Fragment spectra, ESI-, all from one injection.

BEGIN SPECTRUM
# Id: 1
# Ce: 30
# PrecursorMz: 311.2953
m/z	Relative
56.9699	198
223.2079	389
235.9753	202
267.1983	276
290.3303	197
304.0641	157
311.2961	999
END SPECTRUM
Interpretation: Composition C20H39O2-; not identified further. The spectrum may be mixed. It comes off at 1457 s.

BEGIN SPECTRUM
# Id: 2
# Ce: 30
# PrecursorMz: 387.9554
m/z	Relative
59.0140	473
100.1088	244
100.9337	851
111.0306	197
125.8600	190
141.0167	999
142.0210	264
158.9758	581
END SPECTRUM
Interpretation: Reads as inorganic or metal-containing ion. A better scan would help confirm this. (p = 0.78) The spectrum may be mixed. It comes off at 1457 s.

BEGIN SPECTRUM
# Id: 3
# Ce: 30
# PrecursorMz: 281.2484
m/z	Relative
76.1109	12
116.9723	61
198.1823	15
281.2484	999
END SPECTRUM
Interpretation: Tentative composition C18H33O2-. A better scan would help confirm this. It comes off at 1458 s.

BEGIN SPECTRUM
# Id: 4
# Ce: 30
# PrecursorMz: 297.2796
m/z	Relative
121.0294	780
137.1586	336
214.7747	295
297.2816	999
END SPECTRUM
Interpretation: Tentative composition C19H37O2-. The spectrum may be mixed. It comes off at 1460 s.

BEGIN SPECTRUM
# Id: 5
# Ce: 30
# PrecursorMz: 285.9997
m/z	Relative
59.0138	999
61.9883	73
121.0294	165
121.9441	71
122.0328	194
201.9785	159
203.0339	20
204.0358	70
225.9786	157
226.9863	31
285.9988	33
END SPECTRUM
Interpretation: Mass differences fit C2H4O2 to 225.9786. Ranked ion formulas (unconfirmed): C6H10ClN3O6P-, score 0.20; C7H10Cl2N3O5-, score 0.20; C5H10N3O7P2-, score 0.09. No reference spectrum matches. It comes off at 1460 s.

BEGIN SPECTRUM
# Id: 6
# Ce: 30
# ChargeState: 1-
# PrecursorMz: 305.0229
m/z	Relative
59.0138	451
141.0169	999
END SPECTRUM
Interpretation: Reads as salt cluster ion (C8H12O8Na3-). (p = 0.97). It comes off at 1459 s.

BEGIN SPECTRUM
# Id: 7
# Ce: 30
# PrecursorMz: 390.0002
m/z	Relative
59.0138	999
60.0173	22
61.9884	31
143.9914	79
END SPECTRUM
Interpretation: Reads as salt cluster ion (C8H12NO11Na4-). (p = 0.97) The spectrum may be mixed. It comes off at 1457 s.

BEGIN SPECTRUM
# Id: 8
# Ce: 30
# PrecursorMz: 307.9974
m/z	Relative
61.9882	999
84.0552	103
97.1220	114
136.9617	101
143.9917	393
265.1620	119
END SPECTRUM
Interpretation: Reads as salt cluster ion (C6H9NO9Na3-). A better scan would help confirm this. (p = 0.95). It comes off at 1464 s.

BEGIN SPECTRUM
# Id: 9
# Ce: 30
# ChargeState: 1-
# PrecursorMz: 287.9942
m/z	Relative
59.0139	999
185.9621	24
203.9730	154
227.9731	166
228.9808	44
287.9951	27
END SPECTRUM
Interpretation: Mass differences fit C2H4O2 to 227.9731. Ranked ion formulas (unconfirmed): C8H8N3O5P2-, score 0.65. The first would be C8H9N3O5P2 as [M-H]-. Assuming C8H8N3O5P2-: fragments: 227.9731 C6H4N3O3P2-, 203.9730 C4H4N3O3P2-, 59.0139 C2H3O2-. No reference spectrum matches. It comes off at 1463 s.

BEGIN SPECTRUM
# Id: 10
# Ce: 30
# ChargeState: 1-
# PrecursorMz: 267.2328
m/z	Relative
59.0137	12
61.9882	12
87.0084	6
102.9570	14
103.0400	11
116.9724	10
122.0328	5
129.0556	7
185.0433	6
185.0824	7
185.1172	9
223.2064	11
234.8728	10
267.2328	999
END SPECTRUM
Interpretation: Tentative composition C17H31O2-. It comes off at 1460 s.

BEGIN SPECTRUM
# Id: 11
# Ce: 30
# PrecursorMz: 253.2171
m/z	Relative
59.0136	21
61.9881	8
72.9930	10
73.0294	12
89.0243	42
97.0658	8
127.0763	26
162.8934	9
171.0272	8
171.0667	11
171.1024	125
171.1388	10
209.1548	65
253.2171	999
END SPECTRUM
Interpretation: Composition C16H29O2-; not identified further. It comes off at 1461 s.

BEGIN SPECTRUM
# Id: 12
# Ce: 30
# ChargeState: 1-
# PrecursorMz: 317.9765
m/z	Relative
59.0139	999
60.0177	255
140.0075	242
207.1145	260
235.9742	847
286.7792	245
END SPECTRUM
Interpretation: Reads as salt cluster ion (C6H11NO8PNaK-). A better scan would help confirm this. (p = 0.93). It comes off at 1457 s.

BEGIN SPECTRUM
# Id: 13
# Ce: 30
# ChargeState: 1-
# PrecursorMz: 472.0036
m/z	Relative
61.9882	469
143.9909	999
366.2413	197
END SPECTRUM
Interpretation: Reads as salt cluster ion (C10H15NO13Na5-). A better scan would help confirm this. (p = 0.69). It comes off at 1462 s.

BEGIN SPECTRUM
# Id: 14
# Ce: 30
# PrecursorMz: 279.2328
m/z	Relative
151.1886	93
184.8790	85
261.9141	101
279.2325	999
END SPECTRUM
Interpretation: Composition C18H31O2-; not identified further. A better scan would help confirm this. It comes off at 1460 s.

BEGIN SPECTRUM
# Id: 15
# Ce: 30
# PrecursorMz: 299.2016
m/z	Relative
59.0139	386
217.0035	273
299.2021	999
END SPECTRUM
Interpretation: Tentative composition C20H27O2-. A better scan would help confirm this. (p = 0.77) The spectrum may be mixed. It comes off at 1463 s.
Annotated peaks: m/z 59.0139 C2H3O2-; m/z 299.2021 C20H27O2- precursor

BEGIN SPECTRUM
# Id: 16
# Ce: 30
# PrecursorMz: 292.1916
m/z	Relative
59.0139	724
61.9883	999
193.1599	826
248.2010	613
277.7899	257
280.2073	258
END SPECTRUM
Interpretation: Tentative composition C17H26NO3-. Another ion of the same compound would help confirm this. (p = 0.79) The spectrum may be mixed. It comes off at 1462 s.
Annotated peaks: m/z 59.0139 C2H3O2-; m/z 193.1599 C13H21O- (C4H5NO2 lost); m/z 248.2010 C16H26NO- (CO2 lost)

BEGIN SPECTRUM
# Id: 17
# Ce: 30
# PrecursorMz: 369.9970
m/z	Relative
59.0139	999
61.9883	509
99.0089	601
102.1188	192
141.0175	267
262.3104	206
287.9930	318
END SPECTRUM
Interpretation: Reads as magnesium adduct ion (MgC16H9NO6Cl-). (p = 0.51) The spectrum may be mixed. It comes off at 1461 s.

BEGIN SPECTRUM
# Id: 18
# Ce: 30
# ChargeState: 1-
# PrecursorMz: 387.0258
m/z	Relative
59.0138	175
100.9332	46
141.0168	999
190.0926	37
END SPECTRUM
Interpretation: Reads as salt cluster ion (C10H15O10Na4-). (p = 0.89). It comes off at 1462 s.

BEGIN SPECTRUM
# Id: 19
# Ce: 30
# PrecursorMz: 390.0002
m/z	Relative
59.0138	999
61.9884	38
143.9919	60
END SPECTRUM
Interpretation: Reads as salt cluster ion (C8H12NO11Na4-). (p = 0.97) The spectrum may be mixed. It comes off at 1463 s.

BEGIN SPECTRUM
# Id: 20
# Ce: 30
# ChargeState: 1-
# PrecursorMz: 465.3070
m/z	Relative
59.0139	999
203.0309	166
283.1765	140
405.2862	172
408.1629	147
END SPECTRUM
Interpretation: Mass differences fit C2H4O2 to 405.2862. Ranked ion formulas (unconfirmed): C23H45O9-, score 0.64. Assuming C23H45O9-: peaks explained: 405.2862 C21H41O7-, 283.1765 C12H27O7-, 59.0139 C2H3O2-. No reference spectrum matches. It comes off at 1462 s.

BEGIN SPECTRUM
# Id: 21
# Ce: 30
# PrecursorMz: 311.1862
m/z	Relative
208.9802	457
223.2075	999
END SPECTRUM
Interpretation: Tentative composition C17H27O5-. A better scan would help confirm this. (p = 0.90) The spectrum may be mixed. It comes off at 1461 s.
Annotated peaks: m/z 223.2075 C15H27O- (C2O4 lost)

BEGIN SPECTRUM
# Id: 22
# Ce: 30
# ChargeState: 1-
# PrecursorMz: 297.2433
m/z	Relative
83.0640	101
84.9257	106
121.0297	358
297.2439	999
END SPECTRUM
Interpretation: Tentative composition C18H33O3-. The spectrum may be mixed. It comes off at 1462 s.

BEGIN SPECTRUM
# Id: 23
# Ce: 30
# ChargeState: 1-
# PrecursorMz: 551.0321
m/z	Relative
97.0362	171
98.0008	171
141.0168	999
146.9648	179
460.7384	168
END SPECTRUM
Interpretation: Reads as salt cluster ion (C14H21O14Na6-). A better scan would help confirm this. (p = 0.92). It comes off at 1460 s.

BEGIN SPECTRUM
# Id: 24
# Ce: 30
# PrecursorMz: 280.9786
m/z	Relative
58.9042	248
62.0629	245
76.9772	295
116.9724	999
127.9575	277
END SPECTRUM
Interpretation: Reads as inorganic or metal-containing ion. (p = 0.65) The spectrum may be mixed. It comes off at 1459 s.

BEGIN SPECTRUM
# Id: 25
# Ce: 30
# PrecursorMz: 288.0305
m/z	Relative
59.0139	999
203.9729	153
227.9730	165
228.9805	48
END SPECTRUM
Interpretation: Ranked ion formulas (unconfirmed): C7H15NO7PS-, score 0.11. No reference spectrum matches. The spectrum may be mixed. It comes off at 1458 s.

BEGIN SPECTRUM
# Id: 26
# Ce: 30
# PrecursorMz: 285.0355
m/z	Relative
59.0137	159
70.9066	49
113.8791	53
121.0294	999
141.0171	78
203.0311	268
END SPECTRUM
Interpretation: Ranked ion formulas (unconfirmed): C10H9N2O8-, score 0.26. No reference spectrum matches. The spectrum may be mixed. It comes off at 1464 s.

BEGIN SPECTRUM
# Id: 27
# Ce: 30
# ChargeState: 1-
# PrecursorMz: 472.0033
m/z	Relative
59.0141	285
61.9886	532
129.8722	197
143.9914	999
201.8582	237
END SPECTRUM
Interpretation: Reads as salt cluster ion (C10H15NO13Na5-). A better scan would help confirm this. (p = 0.69). It comes off at 1457 s.

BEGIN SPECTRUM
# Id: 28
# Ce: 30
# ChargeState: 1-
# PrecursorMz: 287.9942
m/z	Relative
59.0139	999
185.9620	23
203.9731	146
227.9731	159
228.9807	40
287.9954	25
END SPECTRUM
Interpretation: Mass differences fit C2H4O2 to 227.9731. Ranked ion formulas (unconfirmed): C8H8N3O5P2-, score 0.67. The first would be C8H9N3O5P2 as [M-H]-. Assuming C8H8N3O5P2-: assigned ions: 227.9731 C6H4N3O3P2-, 203.9731 C4H4N3O3P2-, 59.0139 C2H3O2-. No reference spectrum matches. It comes off at 1458 s.

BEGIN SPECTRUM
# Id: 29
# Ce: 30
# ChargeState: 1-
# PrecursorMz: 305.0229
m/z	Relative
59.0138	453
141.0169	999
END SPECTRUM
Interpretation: Reads as salt cluster ion (C8H12O8Na3-). (p = 0.97). It comes off at 1464 s.

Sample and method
Source: Caenorhabditis elegans
Mass spectrometer: Thermo Orbitrap ID-X Tribrid
Preparation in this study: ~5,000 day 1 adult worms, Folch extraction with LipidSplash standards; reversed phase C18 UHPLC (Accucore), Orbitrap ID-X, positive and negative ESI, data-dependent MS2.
Genotype: wild type
Time: day 1 adult
Medium: NGM plates with OP50, 51 mM NaCl
Method: negative mode lipidomics, C18
Material: whole worms (day 1 adults)
Data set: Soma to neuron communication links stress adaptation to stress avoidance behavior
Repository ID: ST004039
